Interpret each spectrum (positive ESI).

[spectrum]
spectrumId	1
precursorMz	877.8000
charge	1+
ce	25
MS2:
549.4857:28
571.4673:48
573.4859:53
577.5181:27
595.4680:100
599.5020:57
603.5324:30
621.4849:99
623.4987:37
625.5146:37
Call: Unknown. The spectrum may be mixed. RT = 1031 s

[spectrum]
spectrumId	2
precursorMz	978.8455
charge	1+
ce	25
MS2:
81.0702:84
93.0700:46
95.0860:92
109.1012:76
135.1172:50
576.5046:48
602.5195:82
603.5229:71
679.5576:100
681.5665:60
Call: Ion formula probably C63H112NO6+. This scan alone may not settle the call. RT = 1032 s.
Peaks: 81.0702 C6H9+; 93.0700 C7H9+; 95.0860 C7H11+; 109.1012 C8H13+; 135.1172 C10H15+; 603.5229 C38H69NO4+•

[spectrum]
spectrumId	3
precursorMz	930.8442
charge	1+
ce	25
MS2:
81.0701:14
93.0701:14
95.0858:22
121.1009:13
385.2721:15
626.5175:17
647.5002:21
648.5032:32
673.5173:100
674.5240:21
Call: Ion formula probably C59H112NO6+. RT = 1037 s

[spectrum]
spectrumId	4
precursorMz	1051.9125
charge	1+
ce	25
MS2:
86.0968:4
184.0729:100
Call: C63H124N2O7P+; most likely C63H120NO7P as [M+NH4]+. No structure assigned. RT = 1033 s.
Peaks: 86.0968 C5H12N+; 184.0729 C5H15NO4P+
Ranked candidates for C63H123N2O7P [M+H]+: CCCCCCCCC=CCCCCCCCCCCCCCC(=O)OC(C=CCCCCCCCCCCCCC)C(COP(=O)([O-])OCC[N+](C)(C)C)NC(=O)CCCCCCCCCCCCCCC, p=0.06; CCCCCCCCC=CCCCCCCCCCCCC(=O)OC(C=CCCCCCCCCCCCCC)C(COP(=O)([O-])OCC[N+](C)(C)C)NC(=O)CCCCCCCCCCCCCCCCC, p=0.04; none of these, p=0.90

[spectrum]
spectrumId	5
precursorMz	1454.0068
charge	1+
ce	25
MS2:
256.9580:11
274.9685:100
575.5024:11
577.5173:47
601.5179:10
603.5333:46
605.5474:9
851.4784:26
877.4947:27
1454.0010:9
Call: The ion is C79H148NaO17P2+. Another ion of the same compound would help confirm this. Some main peaks are unassigned, so the spectrum may be mixed. RT = 1030 s

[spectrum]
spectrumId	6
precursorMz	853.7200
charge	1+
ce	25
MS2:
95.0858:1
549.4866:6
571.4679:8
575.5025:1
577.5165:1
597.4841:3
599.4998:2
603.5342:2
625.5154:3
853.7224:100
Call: The ion is C53H98NaO6+. Class: Glycerolipids. RT = 1032 s.
Peaks: 95.0858 C7H11+; 577.5165 C35H70NaO4+; 597.4841 C37H66NaO4+; 599.4998 C37H68NaO4+; 625.5154 C39H70NaO4+; 853.7224 precursor

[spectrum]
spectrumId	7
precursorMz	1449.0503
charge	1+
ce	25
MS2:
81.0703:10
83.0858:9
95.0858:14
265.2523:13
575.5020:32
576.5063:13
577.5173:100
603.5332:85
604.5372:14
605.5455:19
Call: The ion is C79H152NO17P2+. Some main peaks are unassigned, so the spectrum may be mixed. RT = 1033 s

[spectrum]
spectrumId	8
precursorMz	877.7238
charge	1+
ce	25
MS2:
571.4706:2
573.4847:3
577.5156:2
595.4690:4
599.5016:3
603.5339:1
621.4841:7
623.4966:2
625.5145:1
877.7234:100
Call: Ion formula probably C55H98NaO6+. RT = 1031 s.
Peaks: 573.4847 C35H66NaO4+; 577.5156 C35H70NaO4+; 595.4690 C37H64NaO4+; 599.5016 C37H68NaO4+; 621.4841 C39H66NaO4+; 877.7234 precursor

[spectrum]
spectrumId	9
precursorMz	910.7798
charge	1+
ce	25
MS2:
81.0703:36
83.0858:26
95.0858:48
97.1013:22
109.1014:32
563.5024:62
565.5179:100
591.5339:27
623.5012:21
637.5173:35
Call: Ion formula probably C56H105NNaO6+. Another ion of the same compound would help confirm this. RT = 1030 s.
Peaks: 81.0703 C6H9+; 83.0858 C6H11+; 95.0858 C7H11+; 97.1013 C7H13+; 109.1014 C8H13+; 623.5012 C39H68NaO4+; 637.5173 C40H70NaO4+

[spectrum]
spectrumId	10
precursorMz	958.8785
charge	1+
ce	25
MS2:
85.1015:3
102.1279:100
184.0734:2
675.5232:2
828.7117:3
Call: Ion formula probably C61H116NO6+. RT = 1034 s

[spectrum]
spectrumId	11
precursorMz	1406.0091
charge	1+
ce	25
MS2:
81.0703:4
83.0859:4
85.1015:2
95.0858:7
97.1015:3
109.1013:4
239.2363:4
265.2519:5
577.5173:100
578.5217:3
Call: The ion is C77H147O17P2+. Some main peaks are unassigned, so the spectrum may be mixed. RT = 1028 s

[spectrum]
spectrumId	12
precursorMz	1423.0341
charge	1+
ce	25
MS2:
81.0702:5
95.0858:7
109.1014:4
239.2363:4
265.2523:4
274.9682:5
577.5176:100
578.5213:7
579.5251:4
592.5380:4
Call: The ion is C77H150NO17P2+. Some main peaks are unassigned, so the spectrum may be mixed. RT = 1032 s

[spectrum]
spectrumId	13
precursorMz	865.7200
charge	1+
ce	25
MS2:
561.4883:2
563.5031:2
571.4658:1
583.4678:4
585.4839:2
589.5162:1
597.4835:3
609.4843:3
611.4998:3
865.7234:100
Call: The ion is C54H98NaO6+. Class: Glycerolipids. RT = 1033 s.
Peaks: 561.4883 C36H65O4+; 585.4839 C36H66NaO4+; 589.5162 C36H70NaO4+; 609.4843 C38H66NaO4+; 611.4998 C38H68NaO4+; 865.7234 precursor

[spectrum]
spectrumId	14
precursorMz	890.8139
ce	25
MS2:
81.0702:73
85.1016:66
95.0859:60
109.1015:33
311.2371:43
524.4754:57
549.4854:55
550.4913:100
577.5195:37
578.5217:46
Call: Small ions: 109.1015 C8H13+, 95.0859 C7H11+, 85.1016 C6H13+, 81.0702 C6H9+. RT = 1038 s

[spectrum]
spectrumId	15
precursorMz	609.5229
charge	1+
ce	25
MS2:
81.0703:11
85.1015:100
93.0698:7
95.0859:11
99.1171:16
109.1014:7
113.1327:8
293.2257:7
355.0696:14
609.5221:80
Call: Ion formula probably C41H69O3+. Another ion of the same compound would help confirm this. RT = 1033 s.
Peaks: 81.0703 C6H9+; 85.1015 C6H13+; 93.0698 C7H9+; 95.0859 C7H11+; 99.1171 C7H15+; 109.1014 C8H13+; 113.1327 C8H17+; 293.2257 C22H29+; 609.5221 precursor

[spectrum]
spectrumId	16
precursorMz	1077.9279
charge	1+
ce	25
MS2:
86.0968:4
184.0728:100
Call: Ion formula probably C65H126N2O7P+. RT = 1029 s.
Peaks: 184.0728 C5H15NO4P+

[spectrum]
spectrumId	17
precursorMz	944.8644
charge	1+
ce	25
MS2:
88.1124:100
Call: Ion formula probably C60H114NO6+. RT = 1036 s

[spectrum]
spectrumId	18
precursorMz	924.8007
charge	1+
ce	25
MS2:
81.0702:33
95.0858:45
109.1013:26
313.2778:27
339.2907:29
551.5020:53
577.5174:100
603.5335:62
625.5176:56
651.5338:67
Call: The ion is C59H106NO6+. Class: Glycerolipids. RT = 1038 s.
Peaks: 81.0702 C6H9+; 95.0858 C7H11+; 109.1013 C8H13+; 339.2907 C21H39O3+; 603.5335 C39H71O4+; 625.5176 C41H69O4+; 651.5338 C43H71O4+

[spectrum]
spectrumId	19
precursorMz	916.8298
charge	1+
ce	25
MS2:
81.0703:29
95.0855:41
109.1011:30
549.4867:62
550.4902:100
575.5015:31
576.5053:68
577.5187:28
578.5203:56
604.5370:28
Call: Ion formula probably C58H110NO6+. Class: Glycerolipids. RT = 1036 s.
Peaks: 81.0703 C6H9+; 95.0855 C7H11+; 109.1011 C8H13+; 549.4867 C35H65O4+; 577.5187 C37H69O4+

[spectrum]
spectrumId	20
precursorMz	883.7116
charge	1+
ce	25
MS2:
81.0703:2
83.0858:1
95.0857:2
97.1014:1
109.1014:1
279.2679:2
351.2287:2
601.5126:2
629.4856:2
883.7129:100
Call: Small ions: 109.1014 C8H13+, 97.1014 C7H13+, 95.0857 C7H11+, 83.0858 C6H11+, 81.0703 C6H9+. RT = 1028 s

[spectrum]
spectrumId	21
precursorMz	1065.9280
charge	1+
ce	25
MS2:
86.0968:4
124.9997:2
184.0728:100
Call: [M+H]+ of C64H125N2O7P; a weak lead is CCCCCCCCC=CCCCCCCCCCCCCCC(=O)NC(COP(=O)(O)OCC[N+](C)(C)C)C(C=CCCCCCCCCCCCC)OC(=O)CCCCCCCCCCCCCCCCC or something close to it. RT = 1039 s.
Peaks: 86.0968 C5H12N+; 184.0728 C5H15NO4P+

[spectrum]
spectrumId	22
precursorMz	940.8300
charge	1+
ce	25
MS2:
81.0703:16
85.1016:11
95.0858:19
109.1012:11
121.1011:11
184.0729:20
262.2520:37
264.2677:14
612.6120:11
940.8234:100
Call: Small ions: 121.1011 C9H13+, 109.1012 C8H13+, 95.0858 C7H11+, 85.1016 C6H13+, 81.0703 C6H9+. RT = 1031 s

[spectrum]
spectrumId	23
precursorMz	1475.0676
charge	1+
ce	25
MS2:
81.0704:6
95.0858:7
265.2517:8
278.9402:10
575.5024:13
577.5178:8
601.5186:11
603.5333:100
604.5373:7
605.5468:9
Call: The ion is C81H154NO17P2+. Some main peaks are unassigned, so the spectrum may be mixed. RT = 1032 s

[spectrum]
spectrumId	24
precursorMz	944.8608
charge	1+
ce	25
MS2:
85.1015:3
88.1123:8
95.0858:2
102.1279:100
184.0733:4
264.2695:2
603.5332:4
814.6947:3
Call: Ion formula probably C60H114NO6+. This scan alone may not settle the call. RT = 1030 s.
Peaks: 603.5332 C39H71O4+

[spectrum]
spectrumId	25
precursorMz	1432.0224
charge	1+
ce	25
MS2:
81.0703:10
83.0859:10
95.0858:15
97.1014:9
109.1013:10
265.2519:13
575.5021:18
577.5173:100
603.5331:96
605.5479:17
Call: The ion is C79H149O17P2+. Some main peaks are unassigned, so the spectrum may be mixed. RT = 1028 s

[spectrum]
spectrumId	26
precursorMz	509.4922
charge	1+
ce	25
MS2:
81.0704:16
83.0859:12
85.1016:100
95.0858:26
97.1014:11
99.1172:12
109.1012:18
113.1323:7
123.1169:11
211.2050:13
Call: Ion formula probably C33H65O3+. RT = 1034 s.
Peaks: 81.0704 C6H9+; 83.0859 C6H11+; 85.1016 C6H13+; 95.0858 C7H11+; 97.1014 C7H13+; 99.1172 C7H15+; 109.1012 C8H13+; 113.1323 C8H17+; 123.1169 C9H15+; 211.2050 C14H27O+

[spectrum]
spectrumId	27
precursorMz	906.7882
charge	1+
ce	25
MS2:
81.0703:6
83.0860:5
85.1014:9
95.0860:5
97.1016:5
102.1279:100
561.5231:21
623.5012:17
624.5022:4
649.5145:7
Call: Ion formula probably C59H104NO5+. The spectrum may be mixed. RT = 1035 s.
Peaks: 81.0703 C6H9+; 83.0860 C6H11+; 85.1014 C6H13+; 95.0860 C7H11+; 97.1016 C7H13+; 561.5231 C37H69O3+

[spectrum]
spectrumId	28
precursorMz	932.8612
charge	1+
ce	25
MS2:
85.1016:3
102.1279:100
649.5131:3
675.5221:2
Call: Ion formula probably C59H114NO6+. RT = 1034 s

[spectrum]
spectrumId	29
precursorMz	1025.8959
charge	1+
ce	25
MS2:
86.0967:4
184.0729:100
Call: [M+H]+ of C61H121N2O7P; a weak lead is CCCCCCCCCCCCC=CC(OC(=O)CCCCCCCCCCCCCCCCCCCCC)C(COP(=O)(O)OCC[N+](C)(C)C)NC(=O)CCCCCCCCCCCCCCCC or something close to it. Class: Organonitrogen compounds. RT = 1029 s.
Peaks: 184.0729 C5H15NO4P+

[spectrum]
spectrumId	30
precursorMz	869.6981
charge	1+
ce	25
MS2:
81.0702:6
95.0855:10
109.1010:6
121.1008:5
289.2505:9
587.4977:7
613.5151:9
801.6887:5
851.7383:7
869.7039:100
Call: Ion formula probably C53H98KO6+. RT = 1034 s.
Peaks: 81.0702 C6H9+; 95.0855 C7H11+; 109.1010 C8H13+; 121.1008 C9H13+; 869.7039 precursor

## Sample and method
Organism or sample type: Homo sapiens
Acquired on: ABI Sciex 6600 TripleTOF
Study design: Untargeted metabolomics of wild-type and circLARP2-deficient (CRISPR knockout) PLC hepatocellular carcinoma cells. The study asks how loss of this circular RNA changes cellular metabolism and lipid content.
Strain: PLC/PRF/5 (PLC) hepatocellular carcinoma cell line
Material: Cultured cells
Genotype: wild type
Sample: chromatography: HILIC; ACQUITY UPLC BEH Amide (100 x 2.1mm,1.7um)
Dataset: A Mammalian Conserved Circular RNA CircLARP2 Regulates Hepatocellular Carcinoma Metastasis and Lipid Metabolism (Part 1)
